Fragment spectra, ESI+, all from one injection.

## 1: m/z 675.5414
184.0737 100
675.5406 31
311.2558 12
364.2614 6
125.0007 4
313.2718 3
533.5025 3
Likely the lipid SM 32:1;O2 (C37H75N2O6P, [M+H]+). Retention 11.8 min.
Peaks:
- 184.0737 C5H15NO4P+
- 364.2614 C18H39NO4P+
- 675.5406 C37H76N2O6P+ precursor

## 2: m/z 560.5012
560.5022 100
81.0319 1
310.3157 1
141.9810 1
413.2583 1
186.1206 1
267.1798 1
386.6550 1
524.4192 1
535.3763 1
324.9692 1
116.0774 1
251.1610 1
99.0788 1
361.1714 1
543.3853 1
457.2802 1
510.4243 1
The ion is C34H67NNaO3+. Another ion of the same compound would help confirm this. Retention 12.6 min.

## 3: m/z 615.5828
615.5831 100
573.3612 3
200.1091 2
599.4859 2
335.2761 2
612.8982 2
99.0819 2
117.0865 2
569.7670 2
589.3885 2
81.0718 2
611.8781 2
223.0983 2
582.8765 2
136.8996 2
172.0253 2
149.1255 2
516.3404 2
Best ion formula, uncertain: C38H76N2NaO2+. Another ion of the same compound would help confirm this. Retention 12.9 min.

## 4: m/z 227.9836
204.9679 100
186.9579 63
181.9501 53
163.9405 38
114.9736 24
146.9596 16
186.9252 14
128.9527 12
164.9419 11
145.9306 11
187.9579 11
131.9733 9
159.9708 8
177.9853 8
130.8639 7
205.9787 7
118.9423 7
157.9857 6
Likely inorganic or metal-containing ion. Retention 13.8 min.

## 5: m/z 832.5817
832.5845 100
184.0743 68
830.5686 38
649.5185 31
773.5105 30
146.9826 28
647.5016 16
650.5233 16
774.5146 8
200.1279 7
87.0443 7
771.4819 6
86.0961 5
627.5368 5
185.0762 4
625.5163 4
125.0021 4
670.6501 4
Best ion formula, uncertain: C46H84NNaO8P+. Another ion of the same compound would help confirm this. Retention 13.0 min.
Peaks:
- 86.0961 C5H12N+
- 87.0443 C4H7O2+
- 146.9826 C2H5NaO4P+
- 200.1279 C10H18NO3+
- 627.5368 C41H71O4+
- 670.6501 C45H84NO2+
- 773.5105 C43H75NaO8P+ (C3H9N lost)
- 832.5845 C46H84NNaO8P+ precursor

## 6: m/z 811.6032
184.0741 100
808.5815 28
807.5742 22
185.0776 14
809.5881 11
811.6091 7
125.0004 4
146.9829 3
Likely the lipid PC 38:4 (C46H84NO8P, [M+H]+). What was isolated is the M+1 isotope of that ion. Retention 11.7 min.

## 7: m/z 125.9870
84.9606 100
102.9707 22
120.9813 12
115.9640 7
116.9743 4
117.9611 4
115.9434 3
Likely inorganic or metal-containing ion. Retention 13.5 min.

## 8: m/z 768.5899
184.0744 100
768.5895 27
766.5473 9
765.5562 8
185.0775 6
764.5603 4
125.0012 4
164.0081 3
Likely the lipid PC O-36:4 (C44H82NO7P, [M+H]+). This scan alone may not settle the call. Retention 11.9 min.
Peaks:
- 184.0744 C5H15NO4P+
- 768.5895 C44H83NO7P+ precursor

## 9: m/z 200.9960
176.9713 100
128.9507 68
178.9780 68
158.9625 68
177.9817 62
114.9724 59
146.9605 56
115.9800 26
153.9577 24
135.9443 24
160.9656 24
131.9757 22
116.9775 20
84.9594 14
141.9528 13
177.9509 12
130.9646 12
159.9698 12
Likely inorganic or metal-containing ion. This scan alone may not settle the call. Retention 13.6 min.

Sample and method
Source: Mus musculus
Acquired on: Bruker impact HD (Q-TOF)
Study design: Metabolomics of maternal and fetal tissues and biofluids in a mouse maternal immune stimulation (MIA) model at embryonic day 17.5. Dams were injected with saline or poly(I:C), and many organs were sampled to study the fetomaternal metabolome and the microbiome's role.
Preparation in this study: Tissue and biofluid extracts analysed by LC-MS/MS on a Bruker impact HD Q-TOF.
Run details: material: colon; time: embryonic day 17.5; treatment: poly(I:C) (maternal immune stimulation)
Study: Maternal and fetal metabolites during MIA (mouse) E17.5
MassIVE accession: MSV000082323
